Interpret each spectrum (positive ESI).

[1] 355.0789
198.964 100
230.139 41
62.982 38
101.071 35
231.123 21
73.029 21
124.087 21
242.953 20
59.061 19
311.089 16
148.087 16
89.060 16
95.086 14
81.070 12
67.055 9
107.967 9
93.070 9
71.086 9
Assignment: Low-mass fragments fit 124.087 C6H10N3+, 101.071 C4H9N2O+, 95.086 C7H11+, 93.070 C7H9+, 89.060 C4H9O2+, 81.070 C6H9+, 73.029 C3H5O2+, 71.086 C5H11+, 59.061 C2H7N2+. Commonly read as 89.060 (polyethylene glycol unit), though other structures fit. Retention 14.3 min.

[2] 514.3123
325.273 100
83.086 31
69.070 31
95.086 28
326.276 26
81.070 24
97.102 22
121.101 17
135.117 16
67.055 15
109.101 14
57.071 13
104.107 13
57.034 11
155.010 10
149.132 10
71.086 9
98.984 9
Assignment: Low-mass fragments fit 121.101 C9H13+, 109.101 C8H13+, 104.107 C5H14NO+, 97.102 C7H13+, 95.086 C7H11+, 83.086 C6H11+, 81.070 C6H9+, 71.086 C5H11+, 69.070 C5H9+, 67.055 C5H7+. Retention 13.9 min.

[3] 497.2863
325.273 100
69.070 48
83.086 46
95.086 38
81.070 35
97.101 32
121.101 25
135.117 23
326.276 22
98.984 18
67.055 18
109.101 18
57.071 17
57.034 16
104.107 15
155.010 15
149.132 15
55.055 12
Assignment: Low-mass fragments fit 121.101 C9H13+, 109.101 C8H13+, 104.107 C5H14NO+, 97.101 C7H13+, 95.086 C7H11+, 83.086 C6H11+, 81.070 C6H9+, 69.070 C5H9+, 67.055 C5H7+. Commonly read as 104.107 (choline), though other structures fit. Retention 14.0 min.

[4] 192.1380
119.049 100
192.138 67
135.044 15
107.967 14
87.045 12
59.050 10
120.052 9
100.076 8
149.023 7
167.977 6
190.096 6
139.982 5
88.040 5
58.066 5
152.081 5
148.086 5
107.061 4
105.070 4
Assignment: Low-mass fragments fit 100.076 C5H10NO+. Retention 14.2 min.

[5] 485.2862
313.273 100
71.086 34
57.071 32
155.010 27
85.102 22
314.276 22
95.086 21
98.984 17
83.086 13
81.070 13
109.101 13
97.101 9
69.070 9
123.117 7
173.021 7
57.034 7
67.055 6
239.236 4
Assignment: Low-mass fragments fit 123.117 C9H15+, 109.101 C8H13+, 97.101 C7H13+, 95.086 C7H11+, 85.102 C6H13+, 83.086 C6H11+, 81.070 C6H9+, 71.086 C5H11+, 69.070 C5H9+, 67.055 C5H7+, 57.071 C4H9+. Retention 13.8 min.

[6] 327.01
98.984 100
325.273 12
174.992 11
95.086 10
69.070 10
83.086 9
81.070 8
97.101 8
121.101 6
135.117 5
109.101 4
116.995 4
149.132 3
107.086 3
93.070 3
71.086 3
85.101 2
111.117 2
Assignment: Low-mass fragments fit 121.101 C9H13+, 97.101 C7H13+, 95.086 C7H11+, 83.086 C6H11+, 81.070 C6H9+, 69.070 C5H9+. Retention 13.6 min.

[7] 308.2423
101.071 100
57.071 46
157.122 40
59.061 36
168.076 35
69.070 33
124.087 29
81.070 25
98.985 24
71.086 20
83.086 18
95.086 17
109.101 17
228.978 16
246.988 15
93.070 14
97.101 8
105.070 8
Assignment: Low-mass fragments fit 109.101 C8H13+, 105.070 C8H9+, 101.071 C4H9N2O+, 97.101 C7H13+, 95.086 C7H11+, 93.070 C7H9+, 83.086 C6H11+, 81.070 C6H9+, 71.086 C5H11+, 69.070 C5H9+, 59.061 C2H7N2+. Retention 14.0 min.

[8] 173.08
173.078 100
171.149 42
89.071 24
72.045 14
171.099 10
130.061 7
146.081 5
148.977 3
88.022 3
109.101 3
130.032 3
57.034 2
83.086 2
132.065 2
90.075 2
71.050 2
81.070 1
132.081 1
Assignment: Low-mass fragments fit 83.086 C6H11+. Retention 14.1 min.

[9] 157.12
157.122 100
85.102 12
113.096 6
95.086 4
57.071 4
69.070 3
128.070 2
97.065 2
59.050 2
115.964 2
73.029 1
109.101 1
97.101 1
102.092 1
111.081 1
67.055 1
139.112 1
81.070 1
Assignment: Low-mass fragments fit 113.096 C7H13O+, 111.081 C7H11O+, 102.092 C5H12NO+, 97.065 C6H9O+, 85.102 C6H13+, 81.070 C6H9+. Retention 14.0 min.

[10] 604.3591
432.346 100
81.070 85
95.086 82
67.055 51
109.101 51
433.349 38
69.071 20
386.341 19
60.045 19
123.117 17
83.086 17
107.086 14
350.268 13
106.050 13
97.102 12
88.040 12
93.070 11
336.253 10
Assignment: Low-mass fragments fit 123.117 C9H15+, 109.101 C8H13+, 107.086 C8H11+, 106.050 C3H8NO3+, 97.102 C7H13+, 95.086 C7H11+, 93.070 C7H9+, 88.040 C3H6NO2+, 83.086 C6H11+, 81.070 C6H9+, 69.071 C5H9+, 67.055 C5H7+. Retention 13.7 min.

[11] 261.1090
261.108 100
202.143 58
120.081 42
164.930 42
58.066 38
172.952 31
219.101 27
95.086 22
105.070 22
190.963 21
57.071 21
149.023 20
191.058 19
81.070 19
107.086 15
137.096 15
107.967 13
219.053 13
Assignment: Low-mass fragments fit 107.086 C8H11+, 105.070 C8H9+, 95.086 C7H11+, 81.070 C6H9+, 58.066 C3H8N+. Retention 13.7 min.

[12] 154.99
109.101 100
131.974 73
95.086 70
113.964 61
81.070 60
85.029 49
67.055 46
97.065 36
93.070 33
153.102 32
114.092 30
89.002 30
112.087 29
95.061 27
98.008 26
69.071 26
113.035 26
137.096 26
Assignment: No confident match or formula. Retention 13.9 min.

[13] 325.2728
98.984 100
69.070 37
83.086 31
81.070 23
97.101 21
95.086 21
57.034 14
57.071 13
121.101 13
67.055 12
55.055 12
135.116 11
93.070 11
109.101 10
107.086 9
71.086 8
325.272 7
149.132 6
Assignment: Low-mass fragments fit 121.101 C9H13+, 109.101 C8H13+, 107.086 C8H11+, 97.101 C7H13+, 95.086 C7H11+, 93.070 C7H9+, 83.086 C6H11+, 81.070 C6H9+, 71.086 C5H11+, 69.070 C5H9+, 67.055 C5H7+. Retention 13.8 min.

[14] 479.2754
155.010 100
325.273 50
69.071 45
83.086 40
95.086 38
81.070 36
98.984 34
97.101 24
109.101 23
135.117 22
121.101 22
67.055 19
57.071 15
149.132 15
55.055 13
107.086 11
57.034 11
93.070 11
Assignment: Low-mass fragments fit 135.117 C10H15+, 121.101 C9H13+, 109.101 C8H13+, 107.086 C8H11+, 97.101 C7H13+, 95.086 C7H11+, 93.070 C7H9+, 83.086 C6H11+, 81.070 C6H9+, 69.071 C5H9+, 67.055 C5H7+, 57.034 C3H5O+. Retention 14.0 min.

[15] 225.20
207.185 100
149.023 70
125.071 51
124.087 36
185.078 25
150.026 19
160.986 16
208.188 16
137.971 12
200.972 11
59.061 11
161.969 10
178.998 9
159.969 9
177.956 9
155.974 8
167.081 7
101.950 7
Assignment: No annotation. Retention 14.0 min.

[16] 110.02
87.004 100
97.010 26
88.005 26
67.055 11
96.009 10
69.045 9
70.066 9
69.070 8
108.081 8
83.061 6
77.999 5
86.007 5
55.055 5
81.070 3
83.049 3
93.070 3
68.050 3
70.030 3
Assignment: Not annotated. Retention 14.3 min.

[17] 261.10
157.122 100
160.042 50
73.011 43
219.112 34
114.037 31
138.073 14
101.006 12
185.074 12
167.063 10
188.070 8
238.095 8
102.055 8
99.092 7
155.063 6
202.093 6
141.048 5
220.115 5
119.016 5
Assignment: Low-mass fragments fit 102.055 C4H8NO2+, 99.092 C5H11N2+. Retention 14.0 min.

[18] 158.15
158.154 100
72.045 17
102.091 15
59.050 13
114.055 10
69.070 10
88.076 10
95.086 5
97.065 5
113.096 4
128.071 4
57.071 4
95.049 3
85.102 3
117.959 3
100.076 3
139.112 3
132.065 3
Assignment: Not annotated. Retention 14.1 min.

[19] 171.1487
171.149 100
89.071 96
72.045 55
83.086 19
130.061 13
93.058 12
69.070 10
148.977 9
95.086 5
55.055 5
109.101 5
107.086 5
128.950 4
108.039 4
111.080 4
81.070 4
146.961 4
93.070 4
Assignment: Low-mass fragments fit 109.101 C8H13+, 95.086 C7H11+, 89.071 C3H9N2O+, 83.086 C6H11+, 72.045 C3H6NO+, 69.070 C5H9+. Retention 13.8 min.

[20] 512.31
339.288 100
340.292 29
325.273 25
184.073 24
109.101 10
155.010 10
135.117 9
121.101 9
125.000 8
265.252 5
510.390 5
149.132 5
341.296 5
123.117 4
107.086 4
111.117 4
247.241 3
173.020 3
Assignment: Low-mass fragments fit 121.101 C9H13+, 109.101 C8H13+. Retention 14.2 min.

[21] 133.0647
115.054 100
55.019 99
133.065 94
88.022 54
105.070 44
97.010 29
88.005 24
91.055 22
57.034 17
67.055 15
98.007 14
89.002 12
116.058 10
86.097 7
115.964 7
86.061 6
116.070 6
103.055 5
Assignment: Low-mass fragments fit 115.054 C9H7+, 105.070 C8H9+, 103.055 C8H7+, 91.055 C7H7+, 86.097 C5H12N+, 67.055 C5H7+. Commonly read as 91.055 (benzyl or tropylium), though other structures fit. Retention 13.8 min.

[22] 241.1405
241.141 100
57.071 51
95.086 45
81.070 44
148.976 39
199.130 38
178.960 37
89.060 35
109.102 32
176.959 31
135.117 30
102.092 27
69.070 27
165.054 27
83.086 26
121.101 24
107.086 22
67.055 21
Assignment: Low-mass fragments fit 102.092 C5H12NO+, 89.060 C4H9O2+, 83.086 C6H11+, 69.070 C5H9+. Commonly read as 89.060 (polyethylene glycol unit), though other structures fit. Retention 14.0 min.

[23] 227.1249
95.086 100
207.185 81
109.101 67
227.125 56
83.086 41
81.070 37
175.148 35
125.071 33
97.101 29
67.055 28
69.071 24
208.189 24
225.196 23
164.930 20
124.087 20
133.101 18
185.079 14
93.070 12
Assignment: Low-mass fragments fit 124.087 C6H10N3+, 97.101 C7H13+, 83.086 C6H11+, 69.071 C5H9+. Retention 14.0 min.

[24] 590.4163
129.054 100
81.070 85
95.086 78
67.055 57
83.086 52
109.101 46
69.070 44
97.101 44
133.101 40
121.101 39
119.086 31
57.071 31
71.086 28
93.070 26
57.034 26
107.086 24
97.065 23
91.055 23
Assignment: Low-mass fragments fit 121.101 C9H13+, 119.086 C9H11+, 109.101 C8H13+, 107.086 C8H11+, 97.101 C7H13+, 97.065 C6H9O+, 95.086 C7H11+, 93.070 C7H9+, 91.055 C7H7+, 83.086 C6H11+, 81.070 C6H9+, 71.086 C5H11+, 69.070 C5H9+, 67.055 C5H7+, 57.071 C4H9+. Commonly read as 91.055 (benzyl or tropylium), though other structures fit. Retention 13.8 min.

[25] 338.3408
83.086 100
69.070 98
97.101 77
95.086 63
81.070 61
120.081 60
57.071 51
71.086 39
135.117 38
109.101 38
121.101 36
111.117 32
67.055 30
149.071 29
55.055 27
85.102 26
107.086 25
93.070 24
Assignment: Low-mass fragments fit 121.101 C9H13+, 120.081 C8H10N+, 111.117 C8H15+, 109.101 C8H13+, 107.086 C8H11+, 97.101 C7H13+, 95.086 C7H11+, 93.070 C7H9+, 85.102 C6H13+, 83.086 C6H11+, 81.070 C6H9+, 71.086 C5H11+, 69.070 C5H9+, 67.055 C5H7+. Commonly read as 120.081 (phenylalanine immonium), though other structures fit. Retention 13.6 min.

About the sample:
Sample origin: Nostoc punctiforme
MS platform: Q Exactive
Preparation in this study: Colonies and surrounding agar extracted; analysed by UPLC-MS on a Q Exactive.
Strain: ATCC 29133 (PCC 73102)
Genotype: pks2 knockout
Extract: colony and surrounding agar
Medium: BG11 agar (with nitrogen)
Title: Nostoc punctiforme ATCC 29133
Repository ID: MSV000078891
